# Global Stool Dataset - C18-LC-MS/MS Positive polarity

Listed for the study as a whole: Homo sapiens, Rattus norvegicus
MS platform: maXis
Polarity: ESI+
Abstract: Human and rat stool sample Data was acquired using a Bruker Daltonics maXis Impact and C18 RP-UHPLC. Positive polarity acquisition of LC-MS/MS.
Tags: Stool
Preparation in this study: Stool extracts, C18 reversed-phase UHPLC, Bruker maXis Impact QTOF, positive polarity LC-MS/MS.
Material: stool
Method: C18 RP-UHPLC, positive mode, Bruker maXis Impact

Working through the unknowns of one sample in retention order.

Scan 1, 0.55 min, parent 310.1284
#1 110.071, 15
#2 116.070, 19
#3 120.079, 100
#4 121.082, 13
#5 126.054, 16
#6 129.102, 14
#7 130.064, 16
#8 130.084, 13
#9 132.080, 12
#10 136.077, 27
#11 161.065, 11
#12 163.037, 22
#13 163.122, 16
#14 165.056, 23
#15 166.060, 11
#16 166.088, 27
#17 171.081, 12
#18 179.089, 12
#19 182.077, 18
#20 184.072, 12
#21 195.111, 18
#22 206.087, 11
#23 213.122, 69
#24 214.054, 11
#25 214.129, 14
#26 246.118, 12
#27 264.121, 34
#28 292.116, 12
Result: Best ion formula, uncertain: C15H20NO6+. (p = 0.54).
Peaks:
116.070 C5H10NO2+
120.079 C8H10N+
126.054 C6H8NO2+
130.064 C9H8N+
130.084 C6H12NO2+
132.080 C9H10N+
136.077 C8H10NO+
163.037 C9H7O3+
171.081 C12H11O+
179.089 C7H15O5+
264.121 C14H18NO4+
292.116 C15H18NO5+

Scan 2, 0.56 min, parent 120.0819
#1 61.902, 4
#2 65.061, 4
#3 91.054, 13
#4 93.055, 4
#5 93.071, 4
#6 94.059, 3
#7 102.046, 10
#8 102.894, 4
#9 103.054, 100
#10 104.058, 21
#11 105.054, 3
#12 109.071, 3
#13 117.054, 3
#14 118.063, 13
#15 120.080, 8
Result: Ion formula C8H10N+; adduct and structure open. This scan alone may not settle the call. (p = 0.90).
Peaks:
91.054 C7H7+
103.054 C8H7+
120.080 precursor

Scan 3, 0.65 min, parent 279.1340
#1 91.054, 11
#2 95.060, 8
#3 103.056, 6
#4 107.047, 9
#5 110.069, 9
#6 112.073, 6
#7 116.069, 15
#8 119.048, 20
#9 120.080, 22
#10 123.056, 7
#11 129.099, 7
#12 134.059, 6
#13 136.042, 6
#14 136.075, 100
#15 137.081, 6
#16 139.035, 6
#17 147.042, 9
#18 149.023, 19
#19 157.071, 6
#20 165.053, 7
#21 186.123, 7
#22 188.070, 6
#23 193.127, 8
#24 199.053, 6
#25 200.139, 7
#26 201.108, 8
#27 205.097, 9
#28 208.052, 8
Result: [M+H]+ of C14H18N2O4; a weak lead is tyrosyl-proline, NC(Cc1ccc(O)cc1)C(=O)N1CCCC1C(=O)O or something close to it. Likely class: Carboxylic acids and derivatives. This scan alone may not settle the call. (p = 0.66).
Peaks:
91.054 C7H7+
95.060 C5H7N2+
107.047 C7H7O+
116.069 C5H10NO2+
119.048 C8H7O+
120.080 C8H10N+
123.056 C6H7N2O+
134.059 C8H8NO+
136.075 C8H10NO+
147.042 C9H7O2+
149.023 C8H5O3+
165.053 C9H9O3+
188.070 C11H10NO2+
205.097 C11H13N2O2+
Candidates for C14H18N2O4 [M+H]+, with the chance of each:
tyrosyl-proline, NC(Cc1ccc(O)cc1)C(=O)N1CCCC1C(=O)O, p=0.48
something else, p=0.52

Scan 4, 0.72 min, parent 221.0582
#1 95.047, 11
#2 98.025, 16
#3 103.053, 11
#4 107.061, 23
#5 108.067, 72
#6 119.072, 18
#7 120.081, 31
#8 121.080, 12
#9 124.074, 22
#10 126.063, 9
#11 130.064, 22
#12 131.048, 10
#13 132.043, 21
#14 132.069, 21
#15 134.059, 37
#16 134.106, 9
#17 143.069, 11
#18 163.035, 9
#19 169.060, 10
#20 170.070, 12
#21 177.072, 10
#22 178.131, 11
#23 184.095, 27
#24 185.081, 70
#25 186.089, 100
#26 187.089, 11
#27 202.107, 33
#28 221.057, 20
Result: Ion C10H10ClN4+, likely [M+H]+ of C10H9ClN4; structure open. This scan alone may not settle the call. (p = 0.76).
Peaks:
103.053 C8H7+
107.061 C6H7N2+
120.081 C8H10N+
130.064 C9H8N+
170.070 C10H8N3+
185.081 C10H9N4+
221.057 precursor

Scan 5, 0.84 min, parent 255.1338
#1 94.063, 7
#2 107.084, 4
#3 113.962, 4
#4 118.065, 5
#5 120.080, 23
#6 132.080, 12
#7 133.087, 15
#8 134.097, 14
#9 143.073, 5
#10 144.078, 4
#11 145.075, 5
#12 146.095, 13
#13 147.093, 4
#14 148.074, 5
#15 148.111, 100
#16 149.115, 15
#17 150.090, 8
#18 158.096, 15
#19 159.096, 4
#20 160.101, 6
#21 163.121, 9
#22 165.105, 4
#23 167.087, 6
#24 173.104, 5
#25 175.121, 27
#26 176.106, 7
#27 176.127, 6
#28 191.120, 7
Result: Ion C12H19N2O4+, likely [M+H]+ of C12H18N2O4; structure open. (p = 0.86).
Peaks:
94.063 C6H8N+
107.084 C8H11+
118.065 C8H8N+
120.080 C8H10N+
132.080 C9H10N+
133.087 C6H13O3+
134.097 C9H12N+
145.075 C9H9N2+
146.095 C10H12N+
147.093 C9H11N2+
148.074 C9H10NO+
148.111 C10H14N+
150.090 C9H12NO+
158.096 C11H12N+
163.121 C10H15N2+
175.121 C11H15N2+
176.106 C11H14NO+
Candidates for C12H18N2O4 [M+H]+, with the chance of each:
pyrraline, NC(CCCCn1c(C=O)ccc1CO)C(=O)O, p=0.30
something else, p=0.70

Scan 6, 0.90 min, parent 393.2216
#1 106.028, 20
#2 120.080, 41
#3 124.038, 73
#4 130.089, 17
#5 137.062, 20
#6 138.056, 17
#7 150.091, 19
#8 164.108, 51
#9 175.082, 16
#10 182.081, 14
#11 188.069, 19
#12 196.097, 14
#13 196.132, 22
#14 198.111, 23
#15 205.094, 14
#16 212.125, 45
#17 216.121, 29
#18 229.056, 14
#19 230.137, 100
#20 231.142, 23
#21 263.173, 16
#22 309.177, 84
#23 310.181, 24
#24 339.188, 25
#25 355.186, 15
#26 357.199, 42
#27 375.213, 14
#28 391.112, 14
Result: Ion C17H33N2O8+, likely [M+H]+ of C17H32N2O8; structure open. Likely class: Carboxylic acids and derivatives. This scan alone may not settle the call. (p = 0.90).
Peaks:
106.028 C6H4NO+
120.080 C8H10N+
124.038 C6H6NO2+
138.056 C7H8NO2+
150.091 C9H12NO+
164.108 C10H14NO+
182.081 C9H12NO3+
188.069 C11H10NO2+
196.097 C10H14NO3+
196.132 C11H18NO2+
198.111 C10H16NO3+
212.125 C11H18NO3+
216.121 C10H18NO4+
230.137 C11H20NO4+
263.173 C15H23N2O2+
339.188 C17H27N2O5+
357.199 C17H29N2O6+
375.213 C17H31N2O7+

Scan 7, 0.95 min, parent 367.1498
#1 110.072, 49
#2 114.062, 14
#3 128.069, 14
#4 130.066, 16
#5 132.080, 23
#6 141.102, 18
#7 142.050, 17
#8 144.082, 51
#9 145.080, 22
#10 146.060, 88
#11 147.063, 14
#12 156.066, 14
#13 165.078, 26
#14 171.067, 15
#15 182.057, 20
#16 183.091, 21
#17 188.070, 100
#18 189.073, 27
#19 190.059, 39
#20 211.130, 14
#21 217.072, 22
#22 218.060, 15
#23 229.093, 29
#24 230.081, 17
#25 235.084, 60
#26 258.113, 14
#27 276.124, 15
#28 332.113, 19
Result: [M+H]+ of C17H22N2O7; a weak lead is 1-beta-D-Glucopyranosyl-L-tryptophan, NC(Cc1cn(C2OC(CO)C(O)C(O)C2O)c2ccccc12)C(=O)O or something close to it. (p = 0.61).
Peaks:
128.069 C6H10NO2+
130.066 C9H8N+
132.080 C9H10N+
141.102 C7H13N2O+
142.050 C6H8NO3+
144.082 C10H10N+
146.060 C9H8NO+
156.066 C7H10NO3+
183.091 C12H11N2+
188.070 C11H10NO2+
218.060 C15H8NO+
230.081 C13H12NO3+
258.113 C15H16NO3+
276.124 C15H18NO4+
332.113 C17H18NO6+
Candidates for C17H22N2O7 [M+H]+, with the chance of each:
1-beta-D-Glucopyranosyl-L-tryptophan, NC(Cc1cn(C2OC(CO)C(O)C(O)C2O)c2ccccc12)C(=O)O, p=0.47
O=C(O)C(Cc1c[nH]c2ccccc12)NCC(=O)C(O)C(O)C(O)CO, p=0.06
something else, p=0.47

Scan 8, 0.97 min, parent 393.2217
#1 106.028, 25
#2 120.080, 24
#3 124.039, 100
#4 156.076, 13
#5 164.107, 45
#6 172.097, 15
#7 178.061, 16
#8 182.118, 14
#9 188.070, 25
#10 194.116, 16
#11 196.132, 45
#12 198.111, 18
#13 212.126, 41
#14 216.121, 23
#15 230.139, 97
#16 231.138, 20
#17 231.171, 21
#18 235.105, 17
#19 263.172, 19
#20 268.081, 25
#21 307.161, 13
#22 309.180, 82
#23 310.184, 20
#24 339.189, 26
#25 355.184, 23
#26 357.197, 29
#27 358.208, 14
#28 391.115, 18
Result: Ion C17H33N2O8+, likely [M+H]+ of C17H32N2O8; structure open. Likely class: Carboxylic acids and derivatives. This scan alone may not settle the call. (p = 0.88).
Peaks:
106.028 C6H4NO+
120.080 C8H10N+
124.039 C6H6NO2+
164.107 C10H14NO+
172.097 C8H14NO3+
182.118 C10H16NO2+
188.070 C11H10NO2+
194.116 C11H16NO2+
196.132 C11H18NO2+
198.111 C10H16NO3+
212.126 C11H18NO3+
216.121 C10H18NO4+
230.139 C11H20NO4+
231.138 C15H19O2+
231.171 C11H23N2O3+
309.180 C16H25N2O4+
339.189 C17H27N2O5+
357.197 C17H29N2O6+

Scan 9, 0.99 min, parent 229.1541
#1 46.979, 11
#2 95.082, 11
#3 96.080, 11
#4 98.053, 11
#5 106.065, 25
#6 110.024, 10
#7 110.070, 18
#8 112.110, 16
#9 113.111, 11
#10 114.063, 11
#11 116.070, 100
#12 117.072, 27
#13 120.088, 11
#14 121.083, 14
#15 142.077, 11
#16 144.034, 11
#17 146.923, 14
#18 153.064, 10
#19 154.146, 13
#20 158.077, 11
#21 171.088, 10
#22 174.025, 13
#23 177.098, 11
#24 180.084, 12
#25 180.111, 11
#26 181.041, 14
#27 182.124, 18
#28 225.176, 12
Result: Best ion formula, uncertain: C11H21N2O3+. This scan alone may not settle the call.

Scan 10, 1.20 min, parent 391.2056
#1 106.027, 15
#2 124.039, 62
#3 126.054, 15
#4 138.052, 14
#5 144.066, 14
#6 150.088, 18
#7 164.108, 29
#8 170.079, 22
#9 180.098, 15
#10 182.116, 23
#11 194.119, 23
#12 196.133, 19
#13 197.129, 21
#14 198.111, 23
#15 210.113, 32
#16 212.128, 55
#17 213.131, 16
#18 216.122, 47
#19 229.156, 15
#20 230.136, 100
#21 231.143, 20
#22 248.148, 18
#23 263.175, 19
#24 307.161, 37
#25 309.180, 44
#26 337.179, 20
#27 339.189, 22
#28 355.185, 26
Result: Ion C17H31N2O8+, likely [M+H]+ of C17H30N2O8; structure open. Likely class: Carboxylic acids and derivatives. (p = 0.90).
Peaks:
106.027 C6H4NO+
124.039 C6H6NO2+
126.054 C6H8NO2+
144.066 C6H10NO3+
170.079 C8H12NO3+
182.116 C10H16NO2+
194.119 C11H16NO2+
196.133 C11H18NO2+
197.129 C10H17N2O2+
198.111 C10H16NO3+
210.113 C11H16NO3+
212.128 C11H18NO3+
216.122 C10H18NO4+
230.136 C11H20NO4+
248.148 C11H22NO5+
263.175 C15H23N2O2+
309.180 C16H25N2O4+
355.185 C17H27N2O6+
Candidates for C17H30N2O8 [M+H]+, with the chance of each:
CC(C)CC(NCC(=O)C(O)C(O)C(O)CO)C(=O)N1CCCC1C(=O)O (in silico), p=0.12
CCC(C)C(NCC(=O)C(O)C(O)C(O)CO)C(=O)N1CCCC1C(=O)O (in silico), p=0.04
something else, p=0.84

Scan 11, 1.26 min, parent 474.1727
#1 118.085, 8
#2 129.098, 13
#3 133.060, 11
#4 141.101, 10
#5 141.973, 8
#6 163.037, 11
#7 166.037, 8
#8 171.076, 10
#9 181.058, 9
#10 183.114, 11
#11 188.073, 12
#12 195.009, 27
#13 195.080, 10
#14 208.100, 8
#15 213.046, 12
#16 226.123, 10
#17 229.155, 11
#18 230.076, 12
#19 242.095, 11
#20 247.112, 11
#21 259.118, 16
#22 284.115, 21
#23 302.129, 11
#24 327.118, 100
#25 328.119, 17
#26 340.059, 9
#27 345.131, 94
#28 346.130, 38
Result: [M+H]+ of C20H23N7O7; a weak lead is Folinic acid, Nc1nc(=O)c2c([nH]1)NCC(CNc1ccc(C(=O)NC(CCC(=O)O)C(=O)O)cc1)N2C=O or something close to it. (p = 0.58).
Peaks:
118.085 C5H12NO2+
133.060 C4H9N2O3+
141.101 C7H13N2O+
171.076 C7H11N2O3+
183.114 C9H15N2O2+
195.080 C14H11O+
340.059 C10H10N7O7+
Candidates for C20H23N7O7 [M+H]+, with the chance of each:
Folinic acid, Nc1nc(=O)c2c([nH]1)NCC(CNc1ccc(C(=O)NC(CCC(=O)O)C(=O)O)cc1)N2C=O, p=0.38
10-Formyltetrahydrofolate, Nc1nc2c(c(=O)[nH]1)NC(CN(C=O)c1ccc(C(=O)NC(CCC(=O)O)C(=O)O)cc1)CN2, p=0.11
CN1C(=O)c2nc(N)nc(=O)n2CC1CNc1ccc(C(=O)NC(CCC(=O)O)C(=O)O)cc1, p=0.03
something else, p=0.48

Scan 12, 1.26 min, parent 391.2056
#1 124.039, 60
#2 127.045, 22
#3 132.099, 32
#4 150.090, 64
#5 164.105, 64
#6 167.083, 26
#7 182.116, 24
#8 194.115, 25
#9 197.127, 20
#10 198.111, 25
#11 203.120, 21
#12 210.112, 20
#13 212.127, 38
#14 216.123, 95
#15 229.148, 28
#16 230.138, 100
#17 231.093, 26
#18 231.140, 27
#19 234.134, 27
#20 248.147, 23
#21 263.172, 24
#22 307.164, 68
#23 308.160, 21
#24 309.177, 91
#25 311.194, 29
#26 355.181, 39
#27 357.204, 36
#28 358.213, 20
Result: Ion C17H31N2O8+, likely [M+H]+ of C17H30N2O8; structure open. This scan alone may not settle the call. (p = 0.89).
Peaks:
124.039 C6H6NO2+
150.090 C9H12NO+
164.105 C10H14NO+
167.083 C8H11N2O2+
182.116 C10H16NO2+
194.115 C11H16NO2+
197.127 C10H17N2O2+
198.111 C10H16NO3+
210.112 C11H16NO3+
212.127 C11H18NO3+
216.123 C10H18NO4+
230.138 C11H20NO4+
234.134 C10H20NO5+
248.147 C11H22NO5+
263.172 C15H23N2O2+
307.164 C16H23N2O4+
311.194 C16H27N2O4+
355.181 C17H27N2O6+
Candidates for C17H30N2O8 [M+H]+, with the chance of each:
CC(C)CC(NCC(=O)C(O)C(O)C(O)CO)C(=O)N1CCCC1C(=O)O (in silico), p=0.10
CCC(C)C(NCC(=O)C(O)C(O)C(O)CO)C(=O)N1CCCC1C(=O)O (in silico), p=0.03
something else, p=0.87

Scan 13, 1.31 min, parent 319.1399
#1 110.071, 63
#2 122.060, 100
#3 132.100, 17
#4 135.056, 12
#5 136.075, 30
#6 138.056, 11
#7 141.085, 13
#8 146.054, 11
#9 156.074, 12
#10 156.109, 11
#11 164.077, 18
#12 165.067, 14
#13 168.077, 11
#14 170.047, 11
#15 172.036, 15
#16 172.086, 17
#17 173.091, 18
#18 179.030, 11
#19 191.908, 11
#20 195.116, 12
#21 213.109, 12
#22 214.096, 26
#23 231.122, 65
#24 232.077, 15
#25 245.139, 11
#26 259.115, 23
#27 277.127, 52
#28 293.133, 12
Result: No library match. Tentative formulas, best first: C15H19N4O4+ 0.26. Mass differences fit C2H2O to 277.127, C2H2O3 to 245.139.

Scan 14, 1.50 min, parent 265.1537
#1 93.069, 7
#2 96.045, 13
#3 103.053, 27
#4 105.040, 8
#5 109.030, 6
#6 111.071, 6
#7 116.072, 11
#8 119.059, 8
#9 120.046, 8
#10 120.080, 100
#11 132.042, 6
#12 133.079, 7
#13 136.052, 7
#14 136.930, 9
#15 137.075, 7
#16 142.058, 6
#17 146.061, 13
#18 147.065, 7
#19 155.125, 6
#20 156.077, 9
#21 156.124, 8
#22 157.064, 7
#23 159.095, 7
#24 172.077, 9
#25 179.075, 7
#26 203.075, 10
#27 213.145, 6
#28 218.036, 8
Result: Ion C14H21N2O3+, likely [M+H]+ of C14H20N2O3; structure open. (p = 0.80).
Peaks:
93.069 C7H9+
96.045 C5H6NO+
103.053 C8H7+
109.030 C6H5O2+
119.059 C7H7N2+
120.080 C8H10N+
146.061 C9H8NO+
157.064 C11H9O+
172.077 C11H10NO+

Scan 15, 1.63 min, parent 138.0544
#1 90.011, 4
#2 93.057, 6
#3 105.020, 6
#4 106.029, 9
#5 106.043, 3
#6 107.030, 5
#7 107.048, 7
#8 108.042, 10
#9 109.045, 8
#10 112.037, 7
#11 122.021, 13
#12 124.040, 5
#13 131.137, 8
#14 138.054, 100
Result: Best ion formula, uncertain: C7H8NO2+.

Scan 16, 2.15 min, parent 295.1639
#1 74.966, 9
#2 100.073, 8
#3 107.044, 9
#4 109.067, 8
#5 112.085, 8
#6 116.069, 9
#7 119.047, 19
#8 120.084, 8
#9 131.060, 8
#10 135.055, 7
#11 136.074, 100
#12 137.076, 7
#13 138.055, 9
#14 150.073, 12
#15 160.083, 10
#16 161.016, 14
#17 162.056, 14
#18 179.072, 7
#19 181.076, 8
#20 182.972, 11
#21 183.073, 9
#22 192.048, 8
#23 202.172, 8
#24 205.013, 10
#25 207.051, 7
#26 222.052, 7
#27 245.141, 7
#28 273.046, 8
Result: Ion C15H23N2O4+, likely [M+H]+ of C15H22N2O4; structure open. (p = 0.80).
Peaks:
107.044 C2H7N2O3+
116.069 C5H10NO2+
119.047 C8H7O+
131.060 C8H7N2+
135.055 C7H7N2O+
136.074 C8H10NO+
138.055 C7H8NO2+
162.056 C9H8NO2+
181.076 C12H9N2+

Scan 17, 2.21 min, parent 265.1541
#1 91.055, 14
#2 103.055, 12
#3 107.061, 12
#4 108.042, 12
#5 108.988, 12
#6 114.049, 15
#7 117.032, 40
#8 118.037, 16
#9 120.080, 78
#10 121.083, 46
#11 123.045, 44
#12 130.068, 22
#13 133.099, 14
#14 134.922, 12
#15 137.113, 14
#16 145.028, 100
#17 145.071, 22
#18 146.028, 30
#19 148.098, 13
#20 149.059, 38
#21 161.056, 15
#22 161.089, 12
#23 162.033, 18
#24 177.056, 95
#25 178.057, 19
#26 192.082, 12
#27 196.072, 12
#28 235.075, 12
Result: Best ion formula, uncertain: C14H21N2O3+. (p = 0.56).
Peaks:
91.055 C7H7+
103.055 C8H7+
107.061 C6H7N2+
117.032 C8H5O+
120.080 C8H10N+
123.045 C7H7O2+
133.099 C10H13+
145.028 C9H5O2+
149.059 C9H9O2+
177.056 C10H9O3+
Candidates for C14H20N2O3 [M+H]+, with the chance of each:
Feruloylputrescine, COc1cc(C=CC(=O)NCCCCN)ccc1O, p=0.37
COc1ccc(C=CC(=O)NCCCCN)cc1O, p=0.06
something else, p=0.57

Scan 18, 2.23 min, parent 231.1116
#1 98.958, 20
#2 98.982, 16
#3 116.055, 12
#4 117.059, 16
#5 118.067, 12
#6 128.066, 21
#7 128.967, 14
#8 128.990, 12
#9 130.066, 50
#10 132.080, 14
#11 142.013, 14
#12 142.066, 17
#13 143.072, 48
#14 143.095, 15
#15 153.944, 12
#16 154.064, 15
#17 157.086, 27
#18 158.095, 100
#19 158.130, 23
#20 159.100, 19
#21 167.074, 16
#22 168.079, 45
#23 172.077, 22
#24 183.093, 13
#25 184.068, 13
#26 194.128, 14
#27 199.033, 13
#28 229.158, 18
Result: Ion formula C13H15N2O2+; adduct and structure open.

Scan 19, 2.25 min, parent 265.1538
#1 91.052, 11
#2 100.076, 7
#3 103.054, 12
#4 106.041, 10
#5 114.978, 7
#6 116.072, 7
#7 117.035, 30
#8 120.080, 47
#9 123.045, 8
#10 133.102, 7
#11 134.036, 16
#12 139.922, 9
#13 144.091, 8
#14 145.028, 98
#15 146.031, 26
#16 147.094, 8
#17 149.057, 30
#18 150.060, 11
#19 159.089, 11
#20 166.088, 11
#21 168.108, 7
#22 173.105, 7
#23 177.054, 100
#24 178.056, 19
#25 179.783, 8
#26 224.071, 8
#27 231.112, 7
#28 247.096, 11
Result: Ion C14H21N2O3+, likely [M+H]+ of C14H20N2O3; structure open. (p = 0.88).
Peaks:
91.052 C7H7+
100.076 C5H10NO+
103.054 C8H7+
116.072 C5H10NO2+
120.080 C8H10N+
123.045 C7H7O2+
133.102 C10H13+
145.028 C9H5O2+
173.105 C11H13N2+
177.054 C10H9O3+
231.112 C13H15N2O2+
Candidates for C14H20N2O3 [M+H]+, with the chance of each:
Feruloylputrescine, COc1cc(C=CC(=O)NCCCCN)ccc1O, p=0.47
COc1ccc(C=CC(=O)NCCCCN)cc1O, p=0.16
something else, p=0.37
